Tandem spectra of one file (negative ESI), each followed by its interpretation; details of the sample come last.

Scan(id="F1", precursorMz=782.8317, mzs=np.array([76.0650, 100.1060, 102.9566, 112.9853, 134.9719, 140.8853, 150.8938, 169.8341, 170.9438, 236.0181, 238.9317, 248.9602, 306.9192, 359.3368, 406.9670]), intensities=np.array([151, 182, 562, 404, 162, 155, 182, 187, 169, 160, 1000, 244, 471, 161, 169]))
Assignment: Likely salt cluster ion: C11H11O22ClNa11-. RT 9.2 min. Collision energy 30.

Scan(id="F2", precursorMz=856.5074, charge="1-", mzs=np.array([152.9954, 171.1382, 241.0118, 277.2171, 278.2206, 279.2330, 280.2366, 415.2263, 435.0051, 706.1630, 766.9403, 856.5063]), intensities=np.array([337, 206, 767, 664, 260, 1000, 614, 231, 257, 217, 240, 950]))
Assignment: Lipid PI 36:5 (C45H77O13P, [M-H]-); chains and positions are not fixed. What was isolated is the M+1 isotope of that ion. RT 8.8 min. Collision energy 30.

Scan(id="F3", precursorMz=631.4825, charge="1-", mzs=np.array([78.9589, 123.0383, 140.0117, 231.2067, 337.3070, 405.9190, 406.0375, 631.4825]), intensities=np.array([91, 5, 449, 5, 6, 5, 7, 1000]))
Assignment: Ion C34H68N2O6P-, likely [M-H]- of C34H69N2O6P; structure open. Class: Organic phosphoric acids and derivatives. RT 9.8 min. Collision energy 30.
Assigned peaks: 78.9589 O3P-; 140.0117 C2H7NO4P-; 631.4825 precursor

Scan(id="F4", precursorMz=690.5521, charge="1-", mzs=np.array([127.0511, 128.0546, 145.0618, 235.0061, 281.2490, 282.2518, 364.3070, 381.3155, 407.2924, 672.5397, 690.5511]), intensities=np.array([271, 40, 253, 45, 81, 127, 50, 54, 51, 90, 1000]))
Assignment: Ion C41H73N2O6-, likely [M-H]- of C41H74N2O6; structure open. What was isolated is the M+1 isotope of that ion. RT 10.2 min. Collision energy 30.

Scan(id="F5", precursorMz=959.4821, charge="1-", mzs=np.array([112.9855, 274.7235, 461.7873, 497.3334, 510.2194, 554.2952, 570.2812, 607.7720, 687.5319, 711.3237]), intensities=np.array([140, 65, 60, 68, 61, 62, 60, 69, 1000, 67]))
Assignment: Likely DLCL 36:4, CCCCCC=CC=CCCCCCCCCC(=O)OCC(O)COP(=O)(O)OCC(O)COP(=O)(O)OCC(O)COC(=O)CCCCCCCCC=CC=CCCCCC or a close isomer (C45H82O15P2, [M+Cl]-). This ion alone may not settle the call. RT 9.7 min. Collision energy 30.
Assigned peaks: 711.3237 C33H58ClO10P2-

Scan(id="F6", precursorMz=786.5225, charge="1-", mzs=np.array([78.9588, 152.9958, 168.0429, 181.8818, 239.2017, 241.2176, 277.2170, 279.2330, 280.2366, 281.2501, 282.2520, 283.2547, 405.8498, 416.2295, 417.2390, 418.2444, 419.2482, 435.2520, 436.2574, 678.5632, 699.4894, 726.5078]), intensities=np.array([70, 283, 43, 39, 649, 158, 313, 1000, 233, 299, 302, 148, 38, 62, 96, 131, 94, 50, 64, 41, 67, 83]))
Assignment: Ion formula probably C42H75NO10P-. What was isolated is the M+2 isotope of that ion. RT 10.2 min. Collision energy 30.

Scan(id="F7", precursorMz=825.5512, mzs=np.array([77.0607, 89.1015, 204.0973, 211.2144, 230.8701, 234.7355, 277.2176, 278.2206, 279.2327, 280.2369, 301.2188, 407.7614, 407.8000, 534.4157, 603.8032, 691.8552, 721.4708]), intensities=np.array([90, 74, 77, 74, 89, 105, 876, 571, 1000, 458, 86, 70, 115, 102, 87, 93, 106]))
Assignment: Lipid PC 36:5 (C44H78NO8P, [M+HCOO]-); chains and positions are not fixed. What was isolated is the M+1 isotope of that ion. The spectrum may be mixed. RT 10.5 min. Collision energy 30.

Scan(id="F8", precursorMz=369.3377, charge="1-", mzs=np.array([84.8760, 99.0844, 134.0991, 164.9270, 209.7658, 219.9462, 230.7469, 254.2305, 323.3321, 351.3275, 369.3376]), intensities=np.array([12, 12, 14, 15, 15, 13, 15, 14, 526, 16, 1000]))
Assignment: Ion formula C23H45O3-; adduct and structure open. Class: Fatty Acyls. This scan alone may not settle the call. RT 10.2 min. Collision energy 30.
Assigned peaks: 323.3321 C22H43O- loss of CH2O2; 369.3376 precursor

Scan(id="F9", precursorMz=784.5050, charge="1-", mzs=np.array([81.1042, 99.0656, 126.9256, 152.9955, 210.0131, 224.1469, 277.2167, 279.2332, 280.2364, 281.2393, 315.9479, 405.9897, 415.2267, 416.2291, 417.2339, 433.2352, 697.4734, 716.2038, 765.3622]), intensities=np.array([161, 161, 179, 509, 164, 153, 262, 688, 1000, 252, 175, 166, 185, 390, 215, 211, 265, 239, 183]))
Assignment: Ion formula probably C42H73NO10P-. What was isolated is the M+2 isotope of that ion. RT 9.6 min. Collision energy 30.

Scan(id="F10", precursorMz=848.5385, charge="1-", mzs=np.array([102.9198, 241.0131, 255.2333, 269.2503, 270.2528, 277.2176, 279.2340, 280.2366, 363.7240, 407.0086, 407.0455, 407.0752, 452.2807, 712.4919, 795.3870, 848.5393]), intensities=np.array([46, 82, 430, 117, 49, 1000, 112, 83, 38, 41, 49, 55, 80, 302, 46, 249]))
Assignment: Lipid PI 35:2 (C44H81O13P, [M-H]-); chains and positions are not fixed. What was isolated is the M+1 isotope of that ion. The spectrum may be mixed. RT 10.4 min. Collision energy 30.

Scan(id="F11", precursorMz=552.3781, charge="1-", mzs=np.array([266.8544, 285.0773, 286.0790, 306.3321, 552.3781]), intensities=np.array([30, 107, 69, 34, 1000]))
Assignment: Ion formula C35H51O5-; adduct and structure open. What was isolated is the M+1 isotope of that ion. RT 9.8 min. Collision energy 30.

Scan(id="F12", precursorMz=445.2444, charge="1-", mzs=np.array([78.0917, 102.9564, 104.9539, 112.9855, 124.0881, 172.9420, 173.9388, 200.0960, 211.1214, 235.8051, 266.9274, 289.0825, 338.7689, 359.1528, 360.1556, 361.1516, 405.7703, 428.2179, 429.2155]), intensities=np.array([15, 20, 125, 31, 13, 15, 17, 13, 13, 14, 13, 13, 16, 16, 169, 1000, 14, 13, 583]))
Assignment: Formula candidates: C23H33N4O5- (score 0.29, explains 62%). RT 8.6 min. Collision energy 30.

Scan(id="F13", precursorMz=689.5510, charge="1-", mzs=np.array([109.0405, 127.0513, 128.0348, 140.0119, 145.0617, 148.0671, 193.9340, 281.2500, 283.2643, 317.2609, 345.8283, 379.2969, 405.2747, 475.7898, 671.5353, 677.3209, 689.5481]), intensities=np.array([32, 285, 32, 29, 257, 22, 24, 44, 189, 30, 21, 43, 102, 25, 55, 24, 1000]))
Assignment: Ion formula probably C41H73N2O6-. RT 10.5 min. Collision energy 30.
Assigned peaks: 109.0405 C5H5N2O-; 127.0513 C5H7N2O2-; 128.0348 C5H6NO3-; 140.0119 C6H4O4-•; 145.0617 C5H9N2O3-; 281.2500 C18H33O2-; 283.2643 C18H35O2-; 317.2609 C20H33N2O-; 379.2969 C22H39N2O3-; 405.2747 C23H37N2O4-; 671.5353 C41H71N2O5- loss of H2O; 689.5481 precursor

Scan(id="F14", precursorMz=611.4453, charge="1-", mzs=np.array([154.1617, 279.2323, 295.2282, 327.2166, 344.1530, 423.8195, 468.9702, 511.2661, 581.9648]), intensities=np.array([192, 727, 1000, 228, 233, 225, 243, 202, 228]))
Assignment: Ion C36H64ClO5-, likely [M+Cl]- of C36H64O5; structure open. This ion alone may not settle the call. RT 9.5 min. Collision energy 30.
Assigned peaks: 279.2323 C18H31O2-; 295.2282 C18H31O3-; 327.2166 C18H31O5-

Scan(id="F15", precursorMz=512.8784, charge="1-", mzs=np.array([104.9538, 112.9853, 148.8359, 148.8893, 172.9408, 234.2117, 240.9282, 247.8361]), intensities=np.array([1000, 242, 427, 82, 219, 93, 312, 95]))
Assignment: Reads as inorganic or metal-containing ion. RT 9.3 min. Collision energy 30.

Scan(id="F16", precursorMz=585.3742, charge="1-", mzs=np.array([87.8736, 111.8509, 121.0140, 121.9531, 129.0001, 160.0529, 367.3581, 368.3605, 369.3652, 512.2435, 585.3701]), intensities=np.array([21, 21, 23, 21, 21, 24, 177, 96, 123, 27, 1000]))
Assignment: Ion formula probably C32H55O7S-. What was isolated is the M+2 isotope of that ion. RT 9.7 min. Collision energy 30.

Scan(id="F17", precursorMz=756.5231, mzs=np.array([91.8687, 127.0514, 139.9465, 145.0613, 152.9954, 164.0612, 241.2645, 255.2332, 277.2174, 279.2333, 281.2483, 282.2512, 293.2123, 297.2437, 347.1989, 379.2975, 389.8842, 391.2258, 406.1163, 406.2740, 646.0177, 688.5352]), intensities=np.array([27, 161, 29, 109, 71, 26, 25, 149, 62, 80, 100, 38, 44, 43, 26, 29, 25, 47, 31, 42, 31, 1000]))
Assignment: Ion formula probably C41H75NO9P-. RT 9.7 min. Collision energy 30.

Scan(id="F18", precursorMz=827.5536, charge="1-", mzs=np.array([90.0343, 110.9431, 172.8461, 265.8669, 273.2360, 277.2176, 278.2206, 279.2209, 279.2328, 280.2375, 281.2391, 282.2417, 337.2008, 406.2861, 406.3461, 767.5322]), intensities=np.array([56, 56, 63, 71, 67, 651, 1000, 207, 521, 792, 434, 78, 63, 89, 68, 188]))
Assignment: Mass differences fit C2H4O2 to 767.5322. RT 10.0 min. Collision energy 30.

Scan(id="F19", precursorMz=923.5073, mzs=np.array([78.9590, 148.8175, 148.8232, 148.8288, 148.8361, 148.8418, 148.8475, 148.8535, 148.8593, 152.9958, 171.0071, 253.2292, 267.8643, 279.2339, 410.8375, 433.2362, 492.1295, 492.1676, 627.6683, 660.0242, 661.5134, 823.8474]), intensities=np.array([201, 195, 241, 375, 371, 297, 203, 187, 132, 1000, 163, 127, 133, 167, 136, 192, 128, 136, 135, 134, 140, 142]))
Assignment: Ion C45H81O15P2-, likely [M+CH3COO]- of C43H78O13P2; structure open. Some main peaks are unassigned, so the spectrum may be mixed. RT 9.6 min. Collision energy 30.

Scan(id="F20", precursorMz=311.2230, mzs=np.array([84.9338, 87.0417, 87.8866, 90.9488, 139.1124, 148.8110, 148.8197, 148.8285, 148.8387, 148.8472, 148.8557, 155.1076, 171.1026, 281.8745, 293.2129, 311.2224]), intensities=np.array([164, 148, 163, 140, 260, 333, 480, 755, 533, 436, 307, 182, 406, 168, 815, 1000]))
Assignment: Ion formula C18H31O4-; adduct and structure open. May be an in-source fragment. Some main peaks are unassigned, so the spectrum may be mixed. RT 10.5 min. Collision energy 30.

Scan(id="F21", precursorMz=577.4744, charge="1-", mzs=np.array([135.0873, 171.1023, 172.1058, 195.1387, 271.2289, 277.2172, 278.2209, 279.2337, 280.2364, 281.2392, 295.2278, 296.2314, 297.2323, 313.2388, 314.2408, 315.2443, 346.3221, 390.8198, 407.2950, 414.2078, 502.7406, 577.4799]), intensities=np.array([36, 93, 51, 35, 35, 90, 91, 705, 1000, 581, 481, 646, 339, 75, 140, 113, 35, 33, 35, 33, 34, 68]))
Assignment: Ion formula probably C36H63O5-. What was isolated is the M+2 isotope of that ion. RT 9.5 min. Collision energy 30.

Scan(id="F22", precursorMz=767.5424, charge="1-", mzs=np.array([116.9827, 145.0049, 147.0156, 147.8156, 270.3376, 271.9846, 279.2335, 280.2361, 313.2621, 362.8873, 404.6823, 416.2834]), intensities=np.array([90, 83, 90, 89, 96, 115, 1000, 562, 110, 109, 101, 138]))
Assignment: Likely the lipid PE 38:4 (C43H78NO8P, [M-H]-). What was isolated is the M+1 isotope of that ion. RT 10.5 min. Collision energy 30.

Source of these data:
Species: Helicoverpa armigera
Instrument: Thermo Fusion Tribrid Orbitrap
Treatment: artificial diet (control)
Time: mid response (12-24 h)
Material: whole larvae
Medium: artificial diet
Method: negative mode
Run details: sample source: Mid
Dataset: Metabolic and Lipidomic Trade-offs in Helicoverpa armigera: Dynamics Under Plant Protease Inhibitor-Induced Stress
